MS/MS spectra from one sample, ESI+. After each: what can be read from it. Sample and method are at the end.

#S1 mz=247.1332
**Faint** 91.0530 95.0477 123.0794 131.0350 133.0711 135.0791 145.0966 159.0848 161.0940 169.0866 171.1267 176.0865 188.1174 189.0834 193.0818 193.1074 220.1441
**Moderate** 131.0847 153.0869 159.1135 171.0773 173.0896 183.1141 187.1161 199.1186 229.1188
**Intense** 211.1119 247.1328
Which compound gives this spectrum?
Composition C15H19O3+; not identified further. tR 141 s.

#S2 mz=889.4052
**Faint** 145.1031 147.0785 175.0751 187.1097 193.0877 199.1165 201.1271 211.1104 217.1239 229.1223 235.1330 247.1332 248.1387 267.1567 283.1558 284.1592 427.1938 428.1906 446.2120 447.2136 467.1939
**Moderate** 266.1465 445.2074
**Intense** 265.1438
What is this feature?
Tentative composition C42H65O20+. tR 142 s.
Annotated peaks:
m/z 247.1332 C15H19O3+
m/z 265.1438 C15H21O4+
m/z 445.2074 C21H33O10+

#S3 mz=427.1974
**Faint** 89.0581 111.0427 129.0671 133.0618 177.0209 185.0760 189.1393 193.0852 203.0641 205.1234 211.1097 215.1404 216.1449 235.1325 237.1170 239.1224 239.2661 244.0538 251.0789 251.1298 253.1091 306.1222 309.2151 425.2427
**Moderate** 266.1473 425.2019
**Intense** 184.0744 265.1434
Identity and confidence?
Losses from the precursor: C6H10O5 to 265.1434. tR 142 s.

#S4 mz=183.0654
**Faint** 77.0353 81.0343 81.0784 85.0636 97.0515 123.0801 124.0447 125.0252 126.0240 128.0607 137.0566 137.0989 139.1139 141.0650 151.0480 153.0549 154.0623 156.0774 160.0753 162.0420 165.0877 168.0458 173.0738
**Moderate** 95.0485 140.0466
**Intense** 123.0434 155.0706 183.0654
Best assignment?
Tentatively Syringaldehyde, COc1cc(C=O)cc(OC)c1O (C9H10O4, [M+H]+). Likely class: Phenols. tR 143 s.
Ranked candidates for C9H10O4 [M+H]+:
Syringaldehyde, COc1cc(C=O)cc(OC)c1O 0.70
something else 0.30
Annotated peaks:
m/z 95.0485 C6H7O+ (loss of C3H4O3)
m/z 123.0434 C7H7O2+ (loss of C2H4O2)
m/z 140.0466 C7H8O3+•
m/z 155.0706 C8H11O3+ (loss of CO)
m/z 183.0654 C9H11O4+ precursor

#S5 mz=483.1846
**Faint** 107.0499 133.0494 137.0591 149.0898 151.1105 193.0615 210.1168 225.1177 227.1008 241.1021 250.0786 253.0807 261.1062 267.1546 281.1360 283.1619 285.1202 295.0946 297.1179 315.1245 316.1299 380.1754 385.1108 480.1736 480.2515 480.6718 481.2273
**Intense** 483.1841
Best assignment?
Composition C21H32NaO11+; not identified further. This ion alone may not settle the call. tR 143 s.

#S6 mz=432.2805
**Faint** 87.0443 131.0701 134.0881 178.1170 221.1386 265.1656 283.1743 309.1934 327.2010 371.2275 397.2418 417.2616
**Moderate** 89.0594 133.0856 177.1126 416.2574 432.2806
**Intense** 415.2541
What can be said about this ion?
Likely Nonaethylene glycol, OCCOCCOCCOCCOCCOCCOCCOCCOCCO (C18H38O10, [M+NH4]+). Likely class: Organooxygen compounds. tR 144 s.
Ranked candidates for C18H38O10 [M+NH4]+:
Nonaethylene glycol, OCCOCCOCCOCCOCCOCCOCCOCCOCCO 0.87
something else 0.13
Annotated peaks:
m/z 89.0594 C4H9O2+ (*CCOCCO)
m/z 177.1126 C8H17O4+ (*CCOCCOCCOCCO)
m/z 221.1386 C10H21O5+ (*CCOCCOCCOCCOCCO)
m/z 415.2541 C18H39O10+ (loss of NH3)
m/z 432.2806 C18H42NO10+ precursor

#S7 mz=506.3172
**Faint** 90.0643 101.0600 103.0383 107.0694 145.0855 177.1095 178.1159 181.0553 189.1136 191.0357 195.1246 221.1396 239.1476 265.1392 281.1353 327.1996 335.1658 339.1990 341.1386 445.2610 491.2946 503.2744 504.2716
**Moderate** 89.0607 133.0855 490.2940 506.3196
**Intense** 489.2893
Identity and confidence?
Tentative composition C21H48NO12+. This ion alone may not settle the call. tR 146 s.
Annotated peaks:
m/z 89.0607 C4H9O2+
m/z 145.0855 C7H13O3+
m/z 489.2893 C21H45O12+ (loss of NH3)
m/z 506.3196 C21H48NO12+ precursor

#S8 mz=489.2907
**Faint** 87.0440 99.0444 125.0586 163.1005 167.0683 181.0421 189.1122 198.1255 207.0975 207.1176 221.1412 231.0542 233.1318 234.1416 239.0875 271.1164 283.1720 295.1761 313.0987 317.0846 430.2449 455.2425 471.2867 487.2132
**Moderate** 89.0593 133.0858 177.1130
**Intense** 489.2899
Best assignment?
Tentative composition C21H45O12+. tR 146 s.
Ranked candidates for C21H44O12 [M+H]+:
OCCOCCOCC(COCCOCCO)(COCCOCCO)COCCOCCO 0.39
COC(O)COCCOCCOCCOCCOCCOCCOCCOCCOCCO 0.04
OCCOCCOCCOCC(COCCOCCOCCO)OCCOCCOCCO 0.04
something else 0.53
Annotated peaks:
m/z 87.0440 C4H7O2+
m/z 89.0593 C4H9O2+
m/z 99.0444 C5H7O2+
m/z 177.1130 C8H17O4+
m/z 189.1122 C9H17O4+
m/z 207.1176 C16H15+
m/z 233.1318 C18H17+
m/z 295.1761 C13H27O7+ (loss of C8H18O5)
m/z 489.2899 C21H45O12+ precursor

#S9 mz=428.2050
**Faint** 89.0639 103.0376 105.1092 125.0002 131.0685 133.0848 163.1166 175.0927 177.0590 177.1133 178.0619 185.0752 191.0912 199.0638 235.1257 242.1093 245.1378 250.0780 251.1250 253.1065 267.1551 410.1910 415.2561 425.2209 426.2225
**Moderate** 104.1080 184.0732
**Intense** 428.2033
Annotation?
Tentatively the lipid LPC 9:1;O2 (C17H34NO9P, [M+H]+). This scan alone may not settle the call. tR 147 s.
Annotated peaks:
m/z 104.1080 C5H14NO+
m/z 125.0002 C2H6O4P+
m/z 178.0619 C6H13NO3P+
m/z 184.0732 C5H15NO4P+
m/z 191.0912 C8H15O5+
m/z 245.1378 C12H21O5+ (loss of C5H14NO4P)
m/z 428.2033 C17H35NO9P+ precursor

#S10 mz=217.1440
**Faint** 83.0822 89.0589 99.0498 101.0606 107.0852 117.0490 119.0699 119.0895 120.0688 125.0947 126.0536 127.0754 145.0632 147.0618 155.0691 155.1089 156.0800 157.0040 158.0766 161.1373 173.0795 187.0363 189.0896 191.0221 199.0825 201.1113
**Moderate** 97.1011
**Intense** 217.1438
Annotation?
C11H21O4+; most likely C11H20O4 as [M+H]+. No structure assigned. tR 149 s.

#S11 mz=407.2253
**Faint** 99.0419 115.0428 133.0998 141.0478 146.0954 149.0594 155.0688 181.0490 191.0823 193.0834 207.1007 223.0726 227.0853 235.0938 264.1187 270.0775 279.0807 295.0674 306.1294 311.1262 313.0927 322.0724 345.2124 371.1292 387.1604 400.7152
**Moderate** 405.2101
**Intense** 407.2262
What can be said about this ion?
Composition C17H36NaO9+; not identified further. This ion alone may not settle the call. tR 149 s.

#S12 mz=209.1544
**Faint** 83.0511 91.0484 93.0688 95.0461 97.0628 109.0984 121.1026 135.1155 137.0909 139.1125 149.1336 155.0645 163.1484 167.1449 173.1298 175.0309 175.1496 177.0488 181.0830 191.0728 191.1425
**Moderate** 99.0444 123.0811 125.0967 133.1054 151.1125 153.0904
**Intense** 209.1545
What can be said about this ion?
Tentative composition C13H21O2+. tR 149 s.

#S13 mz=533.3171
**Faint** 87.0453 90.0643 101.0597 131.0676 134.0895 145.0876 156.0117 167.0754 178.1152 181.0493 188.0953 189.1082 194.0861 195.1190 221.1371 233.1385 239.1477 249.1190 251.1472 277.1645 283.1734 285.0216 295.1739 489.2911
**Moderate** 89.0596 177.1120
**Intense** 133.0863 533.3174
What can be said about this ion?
C23H49O13+; most likely C23H48O13 as [M+H]+. No structure assigned. tR 151 s.
Ranked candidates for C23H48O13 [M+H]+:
OCCOCCOCCOCCOCCOCC(O)COCCOCCOCCOCCOCCO (in silico) 0.05
OCCOCCOCCOCCOCCOCCOCC(O)COCCOCCOCCOCCO (in silico) 0.03
OCCOCCOCCOCC(COCCOCCO)(COCCOCCO)COCCOCCO 0.03
something else 0.89
Annotated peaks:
m/z 89.0596 C4H9O2+
m/z 101.0597 C5H9O2+
m/z 177.1120 C8H17O4+
m/z 181.0493 C9H9O4+
m/z 233.1385 C11H21O5+
m/z 277.1645 C13H25O6+
m/z 489.2911 C21H45O12+ (loss of C2H4O)
m/z 533.3174 C23H49O13+ precursor

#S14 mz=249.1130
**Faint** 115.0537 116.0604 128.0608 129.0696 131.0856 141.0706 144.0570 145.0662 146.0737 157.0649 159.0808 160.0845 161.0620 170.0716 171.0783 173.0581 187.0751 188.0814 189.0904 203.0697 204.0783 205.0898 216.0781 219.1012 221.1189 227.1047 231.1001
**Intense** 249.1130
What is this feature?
Tentative composition C14H17O4+. This scan alone may not settle the call. tR 152 s.
Annotated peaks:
m/z 115.0537 C9H7+ (loss of C5H10O4)
m/z 129.0696 C10H9+ (loss of C4H8O4)
m/z 131.0856 C10H11+ (loss of C4H6O4)
m/z 141.0706 C11H9+ (loss of C3H8O4)
m/z 144.0570 C10H8O+•
m/z 146.0737 C10H10O+•
m/z 157.0649 C11H9O+ (loss of C3H8O3)
m/z 159.0808 C11H11O+ (loss of C3H6O3)
m/z 187.0751 C12H11O2+ (loss of C2H6O2)
m/z 189.0904 C12H13O2+ (loss of C2H4O2)
m/z 203.0697 C12H11O3+ (loss of C2H6O)
m/z 204.0783 C12H12O3+•
m/z 216.0781 C13H12O3+•
m/z 219.1012 C13H15O3+ (loss of CH2O)
m/z 249.1130 C14H17O4+ precursor

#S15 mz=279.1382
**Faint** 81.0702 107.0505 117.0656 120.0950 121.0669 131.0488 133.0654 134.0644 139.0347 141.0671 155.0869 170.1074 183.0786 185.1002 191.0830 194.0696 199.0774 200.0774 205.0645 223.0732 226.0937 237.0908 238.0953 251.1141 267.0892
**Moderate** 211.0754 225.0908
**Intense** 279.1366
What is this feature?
Tentative composition C19H19O2+. tR 154 s.
Ranked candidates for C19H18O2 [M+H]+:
Oc1ccc2cc1Oc1ccc(cc1)CCC=CC=CC2 0.14
Oc1ccc2cc1-c1cc(ccc1O)CCC=CC=CC2 0.05
2-cyclobutyl-3-phenyl-2H-chromen-7-ol, Oc1ccc2c(c1)OC(C1CCC1)C(c1ccccc1)=C2 0.04
something else 0.77
Annotated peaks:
m/z 81.0702 C6H9+ (loss of C13H10O2)
m/z 131.0488 C9H7O+ (loss of C10H12O)
m/z 133.0654 C9H9O+ (loss of C10H10O)
m/z 205.0645 C15H9O+ (loss of C4H10O)
m/z 211.0754 C14H11O2+ (loss of C5H8)
m/z 225.0908 C15H13O2+ (loss of C4H6)
m/z 237.0908 C16H13O2+ (loss of C3H6)
m/z 279.1366 C19H19O2+ precursor
